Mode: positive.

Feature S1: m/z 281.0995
**MAIN PEAKS, > 15 %** 281.0995 [precursor]
**OTHER PEAKS, ≤ 15 %** 81.0699 [C6H9+], 95.0856 [C7H11+], 105.0700 [C8H9+], 107.0855 [C8H11+], 109.0650 [C7H9O+], 119.0857 [C9H11+], 121.1014 [C9H13+], 123.0808 [C8H11O+], 131.0857 [C10H11+], 133.1014 [C10H13+], 135.0803 [C9H11O+], 137.0600 [C8H9O2+], 137.0961 [C9H13O+], 143.0858 [C11H11+], 147.0806 [C10H11O+], 147.1171, 157.1014, 159.1172, 161.0596 [C10H9O2+], 161.0962 [C11H13O+], 175.1122, 179.1069 [C11H15O2+], 189.0910 [C12H13O2+ (H5NaO4 lost)], 189.1280, 193.1219, 203.1069, 207.1019 [C12H15O3+ (H3NaO3 lost)], 217.1223, 221.0809 [C12H13O4+ (H5NaO2 lost)], 221.1166, 231.1020, 235.1323, 249.1121, 263.1268, 263.1639
ID: Ion C12H18NaO6+, likely [M+Na]+ of C12H18O6; structure open. A better scan would help confirm this. Confidence 0.75. Eluted at 6.9 min.

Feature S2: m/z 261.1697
**MAIN PEAKS, > 15 %** 101.0599 [C5H9O2+], 111.0442 [C6H7O2+], 111.1169 [C8H15+], 115.0391 [C5H7O3+], 115.0754 [C6H11O2+]
**OTHER PEAKS, ≤ 15 %** 81.0703 [C6H9+], 83.0493 [C5H7O+], 87.0441 [C4H7O2+], 97.0650 [C6H9O+], 101.0234 [C4H5O3+], 105.0700 [C8H9+], 119.0858 [C9H11+], 129.0548 [C6H9O3+], 129.1277 [C8H17O+], 133.0496 [C5H9O4+], 133.1012 [C10H13+], 143.0704 [C7H11O3+], 145.1016 [C11H13+], 157.1013 [C12H13+], 159.0806 [C11H11O+], 159.1169 [C12H15+], 161.0812 [C7H13O4+], 165.1279 [C11H17O+ (C2H8O4 lost)], 171.1165 [C13H15+ (H10O5 lost)], 173.0964 [C12H13O+ (CH12O4 lost)], 173.1325, 187.1120, 201.0911, 201.1277, 215.1079, 215.1434, 219.0777, 229.0861, 243.1010, 243.1361, 247.0719
ID: Ion C13H25O5+, likely [M+H]+ of C13H24O5; structure open. A better scan would help confirm this. Confidence 0.77. Eluted at 7.6 min.
Structure candidates for C13H24O5 [M+H]+, most likely first: 6-O-(6-hydroxyhexyl) 1-O-methyl hexanedioate, COC(=O)CCCCC(=O)OCCCCCCO, p=30%; O=C(O)CCCCCC(=O)OCCCCCCO (in silico), p=4%; not listed, p=66%

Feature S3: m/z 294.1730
**MAIN PEAKS, > 15 %** 149.0963 [C10H13O+], 212.2011 [C13H26NO+ (H2O3S lost)], 294.1730 [precursor]
**OTHER PEAKS, ≤ 15 %** 79.0544 [C6H7+], 81.0701 [C6H9+], 83.0491 [C5H7O+], 83.0855 [C6H11+], 90.0551 [C3H8NO2+], 93.0696 [C7H9+], 95.0856 [C7H11+], 96.0808 [C6H10N+], 97.1012 [C7H13+], 100.0756 [C5H10NO+], 101.0600 [C5H9O2+], 107.0858 [C8H11+], 109.0648 [C7H9O+], 109.1011 [C8H13+], 110.0965 [C7H12N+], 121.1016 [C9H13+], 125.0960 [C8H13O+], 145.1012 [C11H13+], 157.0500 [C7H9O4+], 173.1326, 194.1908 [C13H24N+ (H4O4S lost)], 196.2059 [C13H26N+ (H2O4S lost)], 198.1855 [C12H24NO+ (CH4O3S lost)], 213.1110, 214.2163 [C13H28NO+ (SO3 lost)], 231.1380, 234.1161 [C10H20NO3S+ (C3H8O lost)], 234.1516 [C11H24NO2S+ (C2H4O2 lost)], 259.1338, 262.1100, 262.1441, 276.1623 [C13H26NO3S+ (H2O lost)], 277.1429
ID: Tentative composition C13H28NO4S+. Confidence 0.52. Eluted at 7.5 min.

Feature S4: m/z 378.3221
**MAIN PEAKS, > 15 %** 90.0551 [C3H8NO2+], 120.1019 [C5H14NO2+], 152.0166, 361.1646, 378.3229 [precursor]
**OTHER PEAKS, ≤ 15 %** 81.0702 [C6H9+], 83.0858 [C6H11+], 93.0701 [C7H9+], 95.0856 [C7H11+], 99.0441 [C5H7O2+], 102.0916 [C5H12NO+], 107.0859 [C8H11+], 109.0650 [C7H9O+], 109.1012 [C8H13+], 111.0445 [C6H7O2+], 119.0859 [C9H11+], 121.1017 [C9H13+], 133.1017 [C10H13+], 145.1016 [C11H13+], 159.0661 [C7H11O4+], 159.1172 [C12H15+], 166.1593 [C11H20N+], 171.0658, 176.0381, 186.2227 [C12H28N+], 187.2261, 233.1184, 251.1288, 283.1340, 289.1795, 315.1589, 329.1407, 343.1519, 343.1909, 346.1674, 360.1853
ID: Tentative composition C20H44NO5+. Confidence 0.57. Eluted at 7.8 min.

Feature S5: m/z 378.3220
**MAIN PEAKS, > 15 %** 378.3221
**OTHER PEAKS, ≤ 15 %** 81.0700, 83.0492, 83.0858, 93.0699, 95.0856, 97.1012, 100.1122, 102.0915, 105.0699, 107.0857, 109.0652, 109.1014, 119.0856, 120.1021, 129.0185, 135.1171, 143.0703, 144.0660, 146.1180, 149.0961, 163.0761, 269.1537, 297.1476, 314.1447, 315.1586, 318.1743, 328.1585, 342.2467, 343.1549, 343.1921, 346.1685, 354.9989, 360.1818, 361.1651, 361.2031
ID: Small ions: 149.0961 C10H13O+, 146.1180 C7H16NO2+, 144.0660 C6H10NO3+, 143.0703 C7H11O3+, 135.1171 C10H15+, 129.0185 C5H5O4+, 120.1021 C5H14NO2+, 119.0856 C9H11+, 109.1014 C8H13+, 109.0652 C7H9O+, 107.0857 C8H11+, 105.0699 C8H9+, 102.0915 C5H12NO+, 100.1122 C6H14N+, 97.1012 C7H13+, 95.0856 C7H11+, 93.0699 C7H9+, 83.0858 C6H11+, 83.0492 C5H7O+, 81.0700 C6H9+. Eluted at 7.3 min.

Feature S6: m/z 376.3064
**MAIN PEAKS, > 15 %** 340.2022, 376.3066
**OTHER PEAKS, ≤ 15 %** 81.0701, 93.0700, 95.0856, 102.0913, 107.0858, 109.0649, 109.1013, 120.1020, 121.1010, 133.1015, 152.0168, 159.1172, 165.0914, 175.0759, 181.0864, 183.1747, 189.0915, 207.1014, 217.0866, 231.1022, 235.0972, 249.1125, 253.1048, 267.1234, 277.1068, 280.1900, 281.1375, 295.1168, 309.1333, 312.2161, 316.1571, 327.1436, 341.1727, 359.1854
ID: The ion is C20H42NO5+. A better scan would help confirm this. Eluted at 7.7 min.

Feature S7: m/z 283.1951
**MAIN PEAKS, > 15 %** 201.1170 [C8H17N4S+ (C6H10 lost)], 283.1950 [precursor]
**OTHER PEAKS, ≤ 15 %** 83.0858, 130.0435, 131.0639 [C5H11N2S+], 143.0731, 191.1068, 205.1227, 223.9893
ID: Tentative composition C14H27N4S+. Likely class: Organonitrogen compounds. Confidence 0.51. Eluted at 7.2 min.

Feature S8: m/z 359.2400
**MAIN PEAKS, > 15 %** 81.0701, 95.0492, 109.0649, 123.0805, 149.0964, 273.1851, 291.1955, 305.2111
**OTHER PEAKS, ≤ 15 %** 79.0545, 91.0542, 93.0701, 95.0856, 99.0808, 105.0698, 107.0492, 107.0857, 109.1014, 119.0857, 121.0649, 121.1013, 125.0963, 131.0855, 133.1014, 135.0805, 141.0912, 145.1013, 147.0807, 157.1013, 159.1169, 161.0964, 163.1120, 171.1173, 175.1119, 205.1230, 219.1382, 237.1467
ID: Small ions: 171.1173 C13H15+, 163.1120 C11H15O+, 159.1169 C12H15+, 157.1013 C12H13+, 149.0964 C10H13O+, 145.1013 C11H13+, 141.0912 C8H13O2+, 135.0805 C9H11O+, 133.1014 C10H13+, 131.0855 C10H11+, 125.0963 C8H13O+, 123.0805 C8H11O+, 121.1013 C9H13+, 121.0649 C8H9O+, 119.0857 C9H11+, 109.1014 C8H13+, 109.0649 C7H9O+, 107.0857 C8H11+, 107.0492 C7H7O+, 105.0698 C8H9+, 99.0808 C6H11O+, 95.0856 C7H11+, 95.0492 C6H7O+, 93.0701 C7H9+, 91.0542 C7H7+, 81.0701 C6H9+, 79.0545 C6H7+. Eluted at 7.7 min.

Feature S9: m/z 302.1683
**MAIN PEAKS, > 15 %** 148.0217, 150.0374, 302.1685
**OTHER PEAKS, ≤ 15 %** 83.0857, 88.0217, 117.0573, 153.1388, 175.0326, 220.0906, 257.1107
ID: Tentative formulas, best first: C17H24N3S+, score 0.82. If right, neutral C17H23N3S, [M+H]+. Under C17H24N3S+: assigned ions: 220.0906 C11H14N3S+, 175.0326 C9H7N2S+, 153.1388 C9H17N2+, 150.0374 C8H8NS+, 148.0217 C8H6NS+, 88.0217 C3H6NS+. Eluted at 7.5 min.

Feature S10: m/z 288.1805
**MAIN PEAKS, > 15 %** 90.0551 [C3H8NO2+], 95.0856 [C7H11+], 99.0441 [C5H7O2+], 100.0475, 116.0707 [C5H10NO2+], 137.0599 [C8H9O2+], 144.0656 [C6H10NO3+], 175.1120 [C12H15O+], 176.0919 [C7H14NO4+], 183.0655, 203.1067 [C13H15O2+ (CH11NO3 lost)], 221.1176 [C13H17O3+ (CH9NO2 lost)], 239.1280 [C13H19O4+ (CH7NO lost)], 253.1437 [C14H21O4+ (H2O + NH3 lost)], 270.2032
**OTHER PEAKS, ≤ 15 %** 81.0701 [C6H9+], 83.0857 [C6H11+], 84.0446 [C4H6NO+], 85.1013 [C6H13+], 98.0601 [C5H8NO+], 107.0856 [C8H11+], 113.0599 [C6H9O2+], 121.1014 [C9H13+], 125.0598 [C7H9O2+], 153.1275 [C10H17O+], 155.0704 [C8H11O3+], 158.0816 [C7H12NO3+], 161.0967 [C11H13O+], 163.1486 [C12H19+], 179.0709, 181.1228 [C11H17O2+], 193.1228 [C12H17O2+ (C2H9NO3 lost)], 194.0498, 242.2012, 250.1117, 273.2191
ID: Ion C14H26NO5+, likely [M+H]+ of C14H25NO5; structure open. Confidence 0.74. Eluted at 7.6 min.

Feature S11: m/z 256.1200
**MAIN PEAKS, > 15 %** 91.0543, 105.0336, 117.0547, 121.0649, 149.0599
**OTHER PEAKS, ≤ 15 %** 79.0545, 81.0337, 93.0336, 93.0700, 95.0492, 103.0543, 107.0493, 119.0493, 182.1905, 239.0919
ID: Small ions: 121.0649 C8H9O+, 117.0547 C5H9O3+, 107.0493 C7H7O+, 103.0543 C8H7+, 95.0492 C6H7O+, 93.0700 C7H9+, 91.0543 C7H7+, 79.0545 C6H7+. Eluted at 7.6 min.

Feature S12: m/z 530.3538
**MAIN PEAKS, > 15 %** 83.0857 [C6H11+], 89.0598 [C4H9O2+], 111.0805 [C7H11O+], 115.0755 [C6H11O2+], 117.0547 [C5H9O3+], 127.0755 [C7H11O2+], 133.0861 [C6H13O3+], 143.1068 [C8H15O2+], 155.1068 [C9H15O2+], 177.1124 [C8H17O4+]
**OTHER PEAKS, ≤ 15 %** 83.0494 [C5H7O+], 87.0442 [C4H7O2+], 93.0700, 95.0493, 95.0856, 99.0443 [C5H7O2+], 109.0650, 113.0599, 117.0910 [C6H13O2+], 123.0807, 129.0912 [C7H13O2+], 131.0705 [C6H11O3+], 135.0807, 137.0598, 159.1019 [C8H15O3+], 161.0813 [C7H13O4+], 167.0706, 173.1176, 175.0972, 203.1280, 221.1390, 315.1243, 447.3473, 463.1576, 481.1715, 481.3016 [C23H45O10+ (CH7NO lost)]
ID: Ion C24H52NO11+, likely [M+NH4]+ of C24H48O11; structure open. A better scan would help confirm this. Confidence 0.90. Eluted at 7.2 min.

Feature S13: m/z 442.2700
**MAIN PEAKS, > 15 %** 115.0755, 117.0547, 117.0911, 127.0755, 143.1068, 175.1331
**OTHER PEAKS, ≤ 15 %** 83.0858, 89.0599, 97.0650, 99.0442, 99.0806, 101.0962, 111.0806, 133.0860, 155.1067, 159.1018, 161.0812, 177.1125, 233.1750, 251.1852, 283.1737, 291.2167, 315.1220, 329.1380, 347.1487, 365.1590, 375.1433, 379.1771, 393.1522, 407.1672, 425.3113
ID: Small ions: 155.1067 C9H15O2+, 143.1068 C8H15O2+, 133.0860 C6H13O3+, 127.0755 C7H11O2+, 117.0911 C6H13O2+, 117.0547 C5H9O3+, 115.0755 C6H11O2+, 111.0806 C7H11O+, 99.0806 C6H11O+, 99.0442 C5H7O2+, 89.0599 C4H9O2+, 83.0858 C6H11+. Tentative formulas, best first: C25H36N3O4+, score 0.44. Eluted at 7.1 min.

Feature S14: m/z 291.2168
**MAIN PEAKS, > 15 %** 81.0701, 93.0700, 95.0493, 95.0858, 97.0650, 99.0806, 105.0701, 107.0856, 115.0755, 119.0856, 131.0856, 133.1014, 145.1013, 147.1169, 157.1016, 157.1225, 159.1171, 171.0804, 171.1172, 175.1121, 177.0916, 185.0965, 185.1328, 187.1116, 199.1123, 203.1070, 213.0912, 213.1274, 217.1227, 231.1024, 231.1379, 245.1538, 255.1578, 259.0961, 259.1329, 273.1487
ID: Tentative composition C15H31O5+. A better scan would help confirm this. Eluted at 7.5 min.

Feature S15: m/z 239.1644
**MAIN PEAKS, > 15 %** 95.0856 [C7H11+], 105.0336 [C7H5O+], 105.0700 [C8H9+], 117.0548 [C5H9O3+], 119.0857 [C9H11+], 121.1014 [C9H13+], 123.0805 [C8H11O+], 133.1013 [C10H13+], 137.0961 [C9H13O+], 147.0805, 149.0600, 161.0963 [C11H13O+ (C3H10O2 lost)], 163.0757, 163.1118 [C11H15O+ (C3H8O2 lost)], 179.1069 [C11H15O2+ (C3H8O lost)], 193.1589 [C13H21O+ (CH2O2 lost)], 207.1017, 221.1536 [C14H21O2+ (H2O lost)], 239.1639 [precursor]
**OTHER PEAKS, ≤ 15 %** 81.0701 [C6H9+], 91.0544 [C7H7+], 93.0701 [C7H9+], 99.0807 [C6H11O+], 107.0856 [C8H11+], 109.0652 [C7H9O+], 109.1013 [C8H13+], 137.0599 [C8H9O2+], 147.1170 [C11H15+ (C3H8O3 lost)], 161.1327 [C12H17+ (C2H6O3 lost)], 165.0913 [C10H13O2+ (C4H10O lost)], 175.1489 [C13H19+ (CH2O2 + H2O lost)], 177.1276 [C12H17O+ (C2H6O2 lost)], 179.0708, 189.0911, 193.1226 [C12H17O2+ (C2H6O lost)], 221.1174
ID: Ion C14H23O3+, likely [M+H]+ of C14H22O3; structure open. Confidence 0.86. Eluted at 7.6 min.

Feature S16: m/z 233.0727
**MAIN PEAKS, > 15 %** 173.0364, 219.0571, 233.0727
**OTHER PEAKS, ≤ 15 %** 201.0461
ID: Likely calcium adduct ion: CaC11H15NO2+. Confidence 0.71. Eluted at 7.2 min.

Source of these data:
Source given for the study: environmental samples
MS platform: Q Exactive
Study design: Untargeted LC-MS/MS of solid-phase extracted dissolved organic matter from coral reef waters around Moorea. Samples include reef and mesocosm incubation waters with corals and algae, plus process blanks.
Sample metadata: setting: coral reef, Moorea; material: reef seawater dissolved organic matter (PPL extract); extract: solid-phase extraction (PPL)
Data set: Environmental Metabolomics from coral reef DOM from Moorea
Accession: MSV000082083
